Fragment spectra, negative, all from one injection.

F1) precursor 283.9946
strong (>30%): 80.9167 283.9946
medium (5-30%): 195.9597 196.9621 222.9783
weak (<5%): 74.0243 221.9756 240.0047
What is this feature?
Reads as inorganic or metal-containing ion. Confidence 0.80.

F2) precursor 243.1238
strong (>30%): 59.0134 [C2H3O2-]
medium (5-30%): 63.9379 123.1643 233.2336
Identity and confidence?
Likely formula C12H20O5 ([M-H]-, ion C12H19O5-). Confidence 0.90.

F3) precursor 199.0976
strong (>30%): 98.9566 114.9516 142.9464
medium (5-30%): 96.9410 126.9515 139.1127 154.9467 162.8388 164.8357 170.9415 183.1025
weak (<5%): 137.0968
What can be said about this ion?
Tentative composition C10H15O4-. Some main peaks are unassigned, so the spectrum may be mixed.

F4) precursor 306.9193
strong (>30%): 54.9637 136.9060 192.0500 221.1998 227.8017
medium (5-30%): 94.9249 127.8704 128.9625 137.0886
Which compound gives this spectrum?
Reads as inorganic or metal-containing ion. Confidence 0.65.

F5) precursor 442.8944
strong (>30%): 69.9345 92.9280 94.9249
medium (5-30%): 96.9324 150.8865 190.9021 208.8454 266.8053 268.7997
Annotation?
Reads as inorganic or metal-containing ion. Confidence 0.80.

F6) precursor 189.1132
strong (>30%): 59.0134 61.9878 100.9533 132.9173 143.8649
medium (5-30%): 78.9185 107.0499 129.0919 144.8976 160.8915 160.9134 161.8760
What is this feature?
Tentative composition C9H17O4-.

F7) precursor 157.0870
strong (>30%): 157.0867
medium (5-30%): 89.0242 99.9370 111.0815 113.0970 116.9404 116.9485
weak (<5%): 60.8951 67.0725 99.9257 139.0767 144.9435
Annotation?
The ion is C8H13O3-.

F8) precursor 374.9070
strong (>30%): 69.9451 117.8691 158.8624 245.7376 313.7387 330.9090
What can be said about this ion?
Reads as inorganic or metal-containing ion. Confidence 0.65.

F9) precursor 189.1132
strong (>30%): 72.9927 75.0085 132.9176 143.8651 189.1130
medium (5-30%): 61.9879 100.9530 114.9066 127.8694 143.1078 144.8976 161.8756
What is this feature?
Tentative composition C9H17O4-.

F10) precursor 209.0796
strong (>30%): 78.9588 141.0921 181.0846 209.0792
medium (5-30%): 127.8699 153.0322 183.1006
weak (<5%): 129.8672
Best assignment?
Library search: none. No confident formula. Neutral losses: CO to 181.0846.

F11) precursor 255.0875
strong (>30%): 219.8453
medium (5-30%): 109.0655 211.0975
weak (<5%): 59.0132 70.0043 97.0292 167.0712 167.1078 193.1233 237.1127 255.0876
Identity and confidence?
The ion is C12H15O6-. Some main peaks are unassigned, so the spectrum may be mixed.

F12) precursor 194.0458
strong (>30%): 93.0345 [C6H5O-] 150.0560 [C8H8NO2- (loss of CO2)]
medium (5-30%): 78.9187 194.0456 [precursor]
weak (<5%): 70.0001 74.0244
Best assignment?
[M-H]- of C9H9NO4; best candidate, uncertain: Salicyluric acid, O=C(O)CNC(=O)c1ccccc1O. Class: Carboxylic acids and derivatives. Confidence 0.54.
Structure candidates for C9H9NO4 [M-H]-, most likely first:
Salicyluric acid, O=C(O)CNC(=O)c1ccccc1O, p=0.54
4-Hydroxyhippuric acid, O=C(O)CNC(=O)c1ccc(O)cc1, p=0.05
none of these, p=0.41

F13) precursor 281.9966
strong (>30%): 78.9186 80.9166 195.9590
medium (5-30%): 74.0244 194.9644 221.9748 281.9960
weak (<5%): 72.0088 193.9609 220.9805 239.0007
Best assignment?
Reads as inorganic or metal-containing ion. Confidence 0.80.

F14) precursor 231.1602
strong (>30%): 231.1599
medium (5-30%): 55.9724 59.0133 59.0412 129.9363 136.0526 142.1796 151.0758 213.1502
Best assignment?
The ion is C12H23O4-.

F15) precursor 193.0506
strong (>30%): 193.0505 [precursor]
medium (5-30%): 158.8465 178.0272 [C9H6O4-•]
weak (<5%): 71.0137 [C3H3O2-] 102.9328 124.0164 [C6H4O3-•] 148.8998 149.0605 [C9H9O2- (loss of CO2)] 151.0034 165.0555 [C9H9O3- (loss of CO)] 175.0399 [C10H7O3- (loss of H2O)]
Identity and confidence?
Likely formula C10H10O4 ([M-H]-, ion C10H9O4-). Confidence 0.91.
Structure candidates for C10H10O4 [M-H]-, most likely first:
Porriolide, COc1c(C)c(O)cc2c1COC2=O, p=0.12
IsoFerulic acid, COc1ccc(C=CC(=O)O)cc1O, p=0.07
8-hydroxy-7-methoxy-1H-isochromen-4-one, COc1ccc2c(c1O)COCC2=O, p=0.05
5-acetyl-4-hydroxy-2-methoxybenzaldehyde, COc1cc(O)c(C(C)=O)cc1C=O, p=0.03
none of these, p=0.73

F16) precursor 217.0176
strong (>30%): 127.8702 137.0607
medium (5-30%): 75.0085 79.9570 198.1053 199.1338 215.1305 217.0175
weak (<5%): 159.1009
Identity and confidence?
Likely formula C8H10O5S ([M-H]-, ion C8H9O5S-). Some main peaks are unassigned, so the spectrum may be mixed.

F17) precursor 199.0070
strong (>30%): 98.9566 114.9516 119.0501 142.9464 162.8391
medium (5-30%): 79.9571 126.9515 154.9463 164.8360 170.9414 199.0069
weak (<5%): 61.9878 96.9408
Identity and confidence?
Likely formula C8H8O4S ([M-H]-, ion C8H7O4S-). Some main peaks are unassigned, so the spectrum may be mixed.

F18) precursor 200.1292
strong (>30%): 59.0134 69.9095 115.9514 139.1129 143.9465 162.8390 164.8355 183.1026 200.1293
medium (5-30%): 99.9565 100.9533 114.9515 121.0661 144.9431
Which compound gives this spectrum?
Likely formula C10H19NO3 ([M-H]-, ion C10H18NO3-).

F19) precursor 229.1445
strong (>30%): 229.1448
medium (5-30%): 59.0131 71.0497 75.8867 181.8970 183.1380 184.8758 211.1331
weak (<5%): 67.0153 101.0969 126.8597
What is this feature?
The ion is C12H21O4-.

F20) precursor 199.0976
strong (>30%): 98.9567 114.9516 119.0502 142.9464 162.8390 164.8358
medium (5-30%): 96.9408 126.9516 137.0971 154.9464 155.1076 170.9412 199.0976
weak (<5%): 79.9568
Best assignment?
Tentative composition C10H15O4-. Some main peaks are unassigned, so the spectrum may be mixed.

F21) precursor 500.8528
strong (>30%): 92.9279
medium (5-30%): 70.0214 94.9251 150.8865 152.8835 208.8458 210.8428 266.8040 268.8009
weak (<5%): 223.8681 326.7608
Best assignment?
Reads as inorganic or metal-containing ion. Confidence 0.80.

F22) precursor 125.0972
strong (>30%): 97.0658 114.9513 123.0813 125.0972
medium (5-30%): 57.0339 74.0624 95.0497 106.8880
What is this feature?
Likely formula C8H14O ([M-H]-, ion C8H13O-).

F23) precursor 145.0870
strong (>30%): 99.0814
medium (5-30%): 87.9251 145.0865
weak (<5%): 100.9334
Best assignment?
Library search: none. Candidate ion formulas, none certain: C7H13O3- (45% of fragment height). Neutral losses: CH2O2 to 99.0814.

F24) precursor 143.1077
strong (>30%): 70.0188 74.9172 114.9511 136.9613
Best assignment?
The ion is C8H15O2-. Some main peaks are unassigned, so the spectrum may be mixed.

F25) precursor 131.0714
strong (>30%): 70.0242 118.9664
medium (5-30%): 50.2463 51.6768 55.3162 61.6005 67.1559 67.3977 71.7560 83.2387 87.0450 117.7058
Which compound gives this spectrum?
The ion is C6H11O3-. Some main peaks are unassigned, so the spectrum may be mixed.

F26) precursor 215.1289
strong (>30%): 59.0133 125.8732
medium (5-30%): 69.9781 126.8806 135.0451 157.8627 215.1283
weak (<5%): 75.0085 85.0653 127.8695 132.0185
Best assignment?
Likely formula C11H20O4 ([M-H]-, ion C11H19O4-). Some main peaks are unassigned, so the spectrum may be mixed.

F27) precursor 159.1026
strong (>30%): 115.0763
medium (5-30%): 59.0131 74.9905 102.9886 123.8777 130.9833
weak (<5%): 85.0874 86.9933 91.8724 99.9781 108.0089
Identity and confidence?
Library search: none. Candidate ion formulas, none certain: C8H15O3- (27% of fragment height).

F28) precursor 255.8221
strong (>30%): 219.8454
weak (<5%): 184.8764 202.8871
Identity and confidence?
Reads as inorganic or metal-containing ion. Confidence 0.80.

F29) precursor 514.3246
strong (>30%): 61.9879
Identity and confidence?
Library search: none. Candidate ion formulas, none certain: C23H48NO11- (58% of fragment height).
